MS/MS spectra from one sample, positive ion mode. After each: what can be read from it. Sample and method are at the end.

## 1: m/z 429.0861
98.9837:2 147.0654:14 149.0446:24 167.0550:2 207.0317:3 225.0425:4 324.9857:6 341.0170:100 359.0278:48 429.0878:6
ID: Reads as siloxane background ion. RT = 1740 s

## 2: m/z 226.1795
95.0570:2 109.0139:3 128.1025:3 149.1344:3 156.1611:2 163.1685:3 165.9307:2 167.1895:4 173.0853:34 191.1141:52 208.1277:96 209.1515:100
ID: Composition C13H24NO2+; not identified further. This scan alone may not settle the call. Some main peaks are unassigned, so the spectrum may be mixed. RT = 1696 s

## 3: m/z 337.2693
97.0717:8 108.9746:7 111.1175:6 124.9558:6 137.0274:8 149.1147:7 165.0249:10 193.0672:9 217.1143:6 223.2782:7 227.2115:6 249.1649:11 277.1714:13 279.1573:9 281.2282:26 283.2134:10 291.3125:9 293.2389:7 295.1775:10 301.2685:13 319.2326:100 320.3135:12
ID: Best ion formula, uncertain: C19H38NaO3+. Another ion of the same compound would help confirm this. Some main peaks are unassigned, so the spectrum may be mixed. RT = 1718 s

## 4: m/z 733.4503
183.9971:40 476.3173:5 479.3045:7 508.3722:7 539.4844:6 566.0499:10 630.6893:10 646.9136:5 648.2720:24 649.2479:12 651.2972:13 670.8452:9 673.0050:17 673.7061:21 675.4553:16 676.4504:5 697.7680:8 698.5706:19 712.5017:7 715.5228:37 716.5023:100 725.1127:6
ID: Best ion formula, uncertain: C41H65O11+. This scan alone may not settle the call. Some main peaks are unassigned, so the spectrum may be mixed. RT = 1730 s

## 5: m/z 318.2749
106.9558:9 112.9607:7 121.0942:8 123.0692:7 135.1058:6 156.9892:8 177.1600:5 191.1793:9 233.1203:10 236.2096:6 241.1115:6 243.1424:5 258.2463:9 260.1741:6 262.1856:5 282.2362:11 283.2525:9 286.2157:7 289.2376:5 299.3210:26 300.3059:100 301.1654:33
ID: Composition C19H37NNaO+; not identified further. Another ion of the same compound would help confirm this. Some main peaks are unassigned, so the spectrum may be mixed. RT = 1698 s

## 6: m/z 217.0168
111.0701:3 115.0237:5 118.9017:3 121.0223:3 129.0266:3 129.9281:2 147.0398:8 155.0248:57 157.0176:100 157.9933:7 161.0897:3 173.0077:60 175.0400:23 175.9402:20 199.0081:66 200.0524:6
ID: Neutral losses: H2O to 199.0081. RT = 1723 s

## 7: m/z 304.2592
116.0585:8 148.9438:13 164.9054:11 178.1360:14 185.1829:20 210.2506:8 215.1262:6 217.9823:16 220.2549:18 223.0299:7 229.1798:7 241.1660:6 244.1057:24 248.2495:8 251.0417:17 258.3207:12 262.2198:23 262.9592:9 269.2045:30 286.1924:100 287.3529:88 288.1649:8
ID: Composition C18H35NNaO+; not identified further. Another ion of the same compound would help confirm this. Some main peaks are unassigned, so the spectrum may be mixed. RT = 1716 s

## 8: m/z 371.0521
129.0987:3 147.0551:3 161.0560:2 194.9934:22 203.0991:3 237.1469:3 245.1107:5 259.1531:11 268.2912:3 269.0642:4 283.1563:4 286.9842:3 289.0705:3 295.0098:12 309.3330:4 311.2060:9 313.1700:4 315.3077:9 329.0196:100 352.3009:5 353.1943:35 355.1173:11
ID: Reads as metal adduct ion. This scan alone may not settle the call. RT = 1735 s

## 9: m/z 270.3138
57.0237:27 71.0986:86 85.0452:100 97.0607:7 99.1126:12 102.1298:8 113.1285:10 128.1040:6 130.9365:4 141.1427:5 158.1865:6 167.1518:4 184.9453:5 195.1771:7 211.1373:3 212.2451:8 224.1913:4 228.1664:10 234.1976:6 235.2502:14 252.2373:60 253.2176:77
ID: Best ion formula, uncertain: C18H40N+. Some main peaks are unassigned, so the spectrum may be mixed. RT = 1744 s

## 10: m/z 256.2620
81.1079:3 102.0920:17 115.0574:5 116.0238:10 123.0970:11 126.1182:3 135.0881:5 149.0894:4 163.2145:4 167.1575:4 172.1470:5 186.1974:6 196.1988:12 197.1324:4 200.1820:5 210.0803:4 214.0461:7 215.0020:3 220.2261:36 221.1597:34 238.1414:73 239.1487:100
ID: Best ion formula, uncertain: C16H34NO+. This scan alone may not settle the call. Some main peaks are unassigned, so the spectrum may be mixed. RT = 1740 s

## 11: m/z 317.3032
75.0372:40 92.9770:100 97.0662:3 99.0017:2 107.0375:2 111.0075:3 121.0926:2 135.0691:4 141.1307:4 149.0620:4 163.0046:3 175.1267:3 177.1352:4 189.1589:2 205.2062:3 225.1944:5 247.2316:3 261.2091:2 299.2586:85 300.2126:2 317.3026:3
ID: Composition C19H41O3+; not identified further. This scan alone may not settle the call. Some main peaks are unassigned, so the spectrum may be mixed. RT = 1720 s

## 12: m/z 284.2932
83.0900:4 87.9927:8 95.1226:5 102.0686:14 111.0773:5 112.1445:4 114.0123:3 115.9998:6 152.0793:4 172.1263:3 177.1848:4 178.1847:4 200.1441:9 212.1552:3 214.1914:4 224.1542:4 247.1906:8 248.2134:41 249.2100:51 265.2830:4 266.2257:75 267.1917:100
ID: Best ion formula, uncertain: C18H38NO+. Some main peaks are unassigned, so the spectrum may be mixed. RT = 1731 s

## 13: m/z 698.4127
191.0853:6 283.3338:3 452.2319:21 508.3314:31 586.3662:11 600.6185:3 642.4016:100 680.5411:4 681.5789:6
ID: Ranked ion formulas (unconfirmed): C40H61NO7P+ 0.16. RT = 1738 s

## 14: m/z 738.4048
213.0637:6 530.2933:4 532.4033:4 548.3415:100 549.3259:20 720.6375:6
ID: Ranked ion formulas (unconfirmed): C35H64NO13S+ 0.19. RT = 1734 s

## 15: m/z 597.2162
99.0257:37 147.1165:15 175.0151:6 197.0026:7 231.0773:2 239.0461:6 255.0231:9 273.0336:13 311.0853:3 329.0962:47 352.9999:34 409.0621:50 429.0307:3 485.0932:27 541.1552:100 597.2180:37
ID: Neutral losses: C4H8 to 541.1552. Fragments with one fitting formula: 147.1165 C11H15+. RT = 1710 s

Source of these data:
Organism: Homo sapiens
Instrument: LTQ Orbitrap Velos
Study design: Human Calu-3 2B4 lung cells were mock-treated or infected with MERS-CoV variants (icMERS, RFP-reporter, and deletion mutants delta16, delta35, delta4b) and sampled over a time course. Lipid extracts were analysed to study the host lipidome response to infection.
Run details: method: lipidomics, positive mode; time: 3 hours; material: Calu-3 2B4 cells; treatment: MERS-CoV delta35 mutant infection
Dataset: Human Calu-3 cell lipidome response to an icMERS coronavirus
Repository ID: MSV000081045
